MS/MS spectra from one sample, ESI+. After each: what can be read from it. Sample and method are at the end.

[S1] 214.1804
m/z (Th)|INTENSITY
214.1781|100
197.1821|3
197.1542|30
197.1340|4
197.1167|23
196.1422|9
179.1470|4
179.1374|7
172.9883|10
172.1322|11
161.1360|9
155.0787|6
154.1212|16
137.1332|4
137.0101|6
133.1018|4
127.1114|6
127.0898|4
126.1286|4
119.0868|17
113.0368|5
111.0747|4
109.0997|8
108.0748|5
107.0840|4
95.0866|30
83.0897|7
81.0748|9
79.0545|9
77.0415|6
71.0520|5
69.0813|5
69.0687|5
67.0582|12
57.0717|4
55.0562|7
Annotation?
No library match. Formula: undetermined. Precursor loses NH3 to 197.1542. By mass alone: 137.1332 C10H17+, 126.1286 C8H16N+, 95.0866 C7H11+. RT 0.5 min.

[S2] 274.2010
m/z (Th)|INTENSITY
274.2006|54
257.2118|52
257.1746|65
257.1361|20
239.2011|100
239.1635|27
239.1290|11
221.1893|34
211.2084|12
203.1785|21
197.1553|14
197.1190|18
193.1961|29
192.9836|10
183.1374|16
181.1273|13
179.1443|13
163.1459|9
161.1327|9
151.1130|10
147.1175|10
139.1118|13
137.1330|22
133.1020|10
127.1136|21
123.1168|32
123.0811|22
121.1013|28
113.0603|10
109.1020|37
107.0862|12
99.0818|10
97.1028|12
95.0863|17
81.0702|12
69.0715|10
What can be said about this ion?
Ion formula probably C14H28NO4+. Estimated probability 0.56. RT 0.5 min.

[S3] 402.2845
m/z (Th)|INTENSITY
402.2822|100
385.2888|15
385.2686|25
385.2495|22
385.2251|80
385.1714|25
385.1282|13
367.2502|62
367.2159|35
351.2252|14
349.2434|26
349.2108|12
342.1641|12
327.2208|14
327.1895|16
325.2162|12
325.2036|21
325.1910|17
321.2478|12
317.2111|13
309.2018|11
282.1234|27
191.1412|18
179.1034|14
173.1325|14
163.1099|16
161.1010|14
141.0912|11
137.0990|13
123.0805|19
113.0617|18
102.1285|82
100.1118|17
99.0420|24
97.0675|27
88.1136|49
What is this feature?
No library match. Formula: undetermined. Precursor loses H2O + NH3 to 367.2502. By mass alone: 102.1285 C6H16N+, 100.1118 C6H14N+. RT 0.5 min.

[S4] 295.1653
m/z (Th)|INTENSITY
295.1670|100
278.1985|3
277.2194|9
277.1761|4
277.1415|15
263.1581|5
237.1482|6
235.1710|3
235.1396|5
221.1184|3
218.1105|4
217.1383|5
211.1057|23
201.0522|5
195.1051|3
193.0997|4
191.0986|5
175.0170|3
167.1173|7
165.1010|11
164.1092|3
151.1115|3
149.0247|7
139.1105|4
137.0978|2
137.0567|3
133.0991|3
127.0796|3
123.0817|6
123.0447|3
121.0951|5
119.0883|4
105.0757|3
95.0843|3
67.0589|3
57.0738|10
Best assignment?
Ion formula probably C15H23N2O4+. RT 0.5 min.

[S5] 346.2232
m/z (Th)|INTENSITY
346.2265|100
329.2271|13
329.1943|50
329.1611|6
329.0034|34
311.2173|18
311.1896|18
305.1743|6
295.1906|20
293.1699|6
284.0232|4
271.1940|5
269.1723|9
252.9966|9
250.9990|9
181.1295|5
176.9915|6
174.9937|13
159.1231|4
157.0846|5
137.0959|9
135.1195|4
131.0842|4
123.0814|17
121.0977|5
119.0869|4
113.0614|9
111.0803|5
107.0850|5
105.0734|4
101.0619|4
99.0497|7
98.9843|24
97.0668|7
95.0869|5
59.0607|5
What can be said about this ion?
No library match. Formula: undetermined. By mass alone: 123.0814 C8H11O+, 119.0869 C9H11+, 95.0869 C7H11+, 59.0607 C2H7N2+. RT 0.5 min.

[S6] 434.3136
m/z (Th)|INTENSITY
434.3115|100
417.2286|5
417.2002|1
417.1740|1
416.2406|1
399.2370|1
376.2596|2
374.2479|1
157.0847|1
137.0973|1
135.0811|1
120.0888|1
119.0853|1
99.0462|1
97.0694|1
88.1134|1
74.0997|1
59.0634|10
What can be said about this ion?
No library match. Formula: undetermined. By mass alone: 137.0973 C9H13O+, 119.0853 C9H11+, 88.1134 C5H14N+. RT 0.6 min.

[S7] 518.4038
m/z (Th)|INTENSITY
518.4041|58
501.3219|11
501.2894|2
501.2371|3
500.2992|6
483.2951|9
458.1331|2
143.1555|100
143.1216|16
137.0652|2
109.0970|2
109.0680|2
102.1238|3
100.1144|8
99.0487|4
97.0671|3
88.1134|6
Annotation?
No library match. Formula: undetermined. By mass alone: 143.1555 C8H19N2+, 88.1134 C5H14N+. RT 0.6 min.

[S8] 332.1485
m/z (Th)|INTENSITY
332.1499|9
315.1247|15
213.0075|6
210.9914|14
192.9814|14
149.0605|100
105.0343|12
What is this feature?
[M+NH4]+ of C18H18O5, probably Diethylene glycol dibenzoate, O=C(OCCOCCOC(=O)c1ccccc1)c1ccccc1. Likely class: Benzene and substituted derivatives. Estimated probability 0.85. RT 0.7 min.
Ranked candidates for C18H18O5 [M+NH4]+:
  Diethylene glycol dibenzoate, O=C(OCCOCCOC(=O)c1ccccc1)c1ccccc1 (0.85)
  something else (0.15)

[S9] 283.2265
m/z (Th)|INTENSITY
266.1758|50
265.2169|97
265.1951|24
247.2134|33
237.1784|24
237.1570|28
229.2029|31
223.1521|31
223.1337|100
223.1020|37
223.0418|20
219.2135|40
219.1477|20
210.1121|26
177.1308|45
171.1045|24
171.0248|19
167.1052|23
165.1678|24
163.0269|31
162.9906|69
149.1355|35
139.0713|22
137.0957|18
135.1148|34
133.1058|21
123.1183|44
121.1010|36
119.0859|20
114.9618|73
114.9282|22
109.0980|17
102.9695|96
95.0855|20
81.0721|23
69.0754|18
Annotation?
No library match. Formula: undetermined. Precursor loses H2O to 265.2169. By mass alone: 123.1183 C9H15+, 121.1010 C9H13+, 95.0855 C7H11+. RT 0.7 min.

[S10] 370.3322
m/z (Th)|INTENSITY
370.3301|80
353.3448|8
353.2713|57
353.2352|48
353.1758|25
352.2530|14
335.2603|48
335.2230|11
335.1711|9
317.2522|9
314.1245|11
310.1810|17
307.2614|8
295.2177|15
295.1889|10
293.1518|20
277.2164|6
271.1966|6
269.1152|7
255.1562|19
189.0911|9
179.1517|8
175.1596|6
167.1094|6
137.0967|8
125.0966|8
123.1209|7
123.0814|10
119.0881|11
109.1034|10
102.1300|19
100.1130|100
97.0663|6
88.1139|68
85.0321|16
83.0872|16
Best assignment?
Ion formula C22H44NO3+; adduct and structure open. RT 0.7 min.

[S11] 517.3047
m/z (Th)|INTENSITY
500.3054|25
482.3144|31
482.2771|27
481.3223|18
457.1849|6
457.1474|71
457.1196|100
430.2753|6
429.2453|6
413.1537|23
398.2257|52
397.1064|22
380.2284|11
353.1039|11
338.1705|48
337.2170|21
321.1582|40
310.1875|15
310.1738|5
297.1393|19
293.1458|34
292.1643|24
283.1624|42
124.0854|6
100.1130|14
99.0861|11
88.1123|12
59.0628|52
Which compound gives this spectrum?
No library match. Formula: undetermined. By mass alone: 100.1130 C6H14N+, 88.1123 C5H14N+. RT 0.7 min.

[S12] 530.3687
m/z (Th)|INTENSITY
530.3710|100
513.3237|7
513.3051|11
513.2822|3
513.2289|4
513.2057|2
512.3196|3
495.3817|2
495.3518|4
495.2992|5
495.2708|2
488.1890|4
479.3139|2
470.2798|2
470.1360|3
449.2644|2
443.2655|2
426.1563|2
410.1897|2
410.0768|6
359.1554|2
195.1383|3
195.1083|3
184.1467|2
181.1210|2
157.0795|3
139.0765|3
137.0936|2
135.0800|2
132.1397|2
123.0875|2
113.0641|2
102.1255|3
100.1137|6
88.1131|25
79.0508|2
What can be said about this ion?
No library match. Formula: undetermined. By mass alone: 132.1397 C7H18NO+, 88.1131 C5H14N+. RT 0.7 min.

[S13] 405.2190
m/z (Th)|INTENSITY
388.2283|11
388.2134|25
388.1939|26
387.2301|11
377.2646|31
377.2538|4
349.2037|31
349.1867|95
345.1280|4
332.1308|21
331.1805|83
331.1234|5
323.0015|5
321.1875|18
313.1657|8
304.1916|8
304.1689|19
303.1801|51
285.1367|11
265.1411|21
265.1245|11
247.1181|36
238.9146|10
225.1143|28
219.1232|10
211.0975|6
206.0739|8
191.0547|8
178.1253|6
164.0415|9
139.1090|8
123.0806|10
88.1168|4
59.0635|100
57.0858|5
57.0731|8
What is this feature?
Ion formula probably C25H29N2O3+. This ion alone may not settle the call. RT 0.7 min.

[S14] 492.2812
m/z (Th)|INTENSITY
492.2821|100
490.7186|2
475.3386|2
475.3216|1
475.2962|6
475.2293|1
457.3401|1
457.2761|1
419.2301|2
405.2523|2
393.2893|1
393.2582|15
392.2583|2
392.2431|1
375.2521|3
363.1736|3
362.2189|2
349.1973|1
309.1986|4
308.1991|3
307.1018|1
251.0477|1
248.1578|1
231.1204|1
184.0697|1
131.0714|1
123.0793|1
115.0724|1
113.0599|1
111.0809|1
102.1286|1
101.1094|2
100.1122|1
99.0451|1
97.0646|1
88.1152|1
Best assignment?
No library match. Formula: undetermined. By mass alone: 131.0714 C6H11O3+, 102.1286 C6H16N+, 99.0451 C5H7O2+. RT 0.8 min.

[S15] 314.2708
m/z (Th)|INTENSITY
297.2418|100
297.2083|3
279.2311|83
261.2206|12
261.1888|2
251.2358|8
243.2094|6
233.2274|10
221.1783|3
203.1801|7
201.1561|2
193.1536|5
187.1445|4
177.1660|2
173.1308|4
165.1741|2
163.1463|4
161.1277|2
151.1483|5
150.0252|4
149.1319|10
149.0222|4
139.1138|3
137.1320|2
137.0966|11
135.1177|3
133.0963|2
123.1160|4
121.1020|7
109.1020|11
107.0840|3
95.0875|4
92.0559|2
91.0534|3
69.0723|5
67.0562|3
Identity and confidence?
Likely formula C18H32O3 ([M+NH4]+, ion C18H36NO3+). Estimated probability 0.87. RT 0.8 min.

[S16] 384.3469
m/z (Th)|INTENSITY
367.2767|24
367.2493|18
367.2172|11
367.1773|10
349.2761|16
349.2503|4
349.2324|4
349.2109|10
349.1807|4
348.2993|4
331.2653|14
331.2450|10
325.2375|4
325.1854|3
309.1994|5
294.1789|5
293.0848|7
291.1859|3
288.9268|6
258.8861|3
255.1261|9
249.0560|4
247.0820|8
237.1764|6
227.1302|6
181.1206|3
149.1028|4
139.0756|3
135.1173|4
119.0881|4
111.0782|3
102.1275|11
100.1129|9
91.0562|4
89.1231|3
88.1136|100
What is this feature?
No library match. Formula: undetermined. By mass alone: 102.1275 C6H16N+, 100.1129 C6H14N+. RT 0.8 min.

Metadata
Species: Mus musculus
Genotype: db/m
Health: control
Material: plasma
Enos background: +/+
Project: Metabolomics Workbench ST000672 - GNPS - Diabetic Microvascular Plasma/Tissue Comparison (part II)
